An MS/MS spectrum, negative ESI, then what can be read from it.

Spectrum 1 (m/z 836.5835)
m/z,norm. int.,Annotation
279.2335,1.00,C18H31O2-
78.9581,0.47,
283.2656,0.46,C18H35O2-
152.9952,0.45,
284.2692,0.45,
349.2752,0.33,C22H37O3-
285.2716,0.17,
327.2345,0.09,C22H31O2-
301.7039,0.09,
96.9685,0.08,
155.0000,0.07,
420.2607,0.07,
281.2507,0.07,C18H33O2-
255.2343,0.06,C16H31O2-
168.0422,0.06,
60.9401,0.06,
702.0623,0.06,
241.0129,0.05,C6H10O8P-
A weak lead: PC O-38:6, C46H82NO7P, [M+HCOO]-. This scan alone may not settle the call. Estimated probability 0.64. The spectrum may be mixed. Retention 599 s.

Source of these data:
Organism or sample type: Danio rerio
Acquired on: Thermo Q Exactive HF-X Orbitrap
Genotype: tango2 mutant
Method: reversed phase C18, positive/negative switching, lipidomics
Time: 4 weeks
Material: muscle
This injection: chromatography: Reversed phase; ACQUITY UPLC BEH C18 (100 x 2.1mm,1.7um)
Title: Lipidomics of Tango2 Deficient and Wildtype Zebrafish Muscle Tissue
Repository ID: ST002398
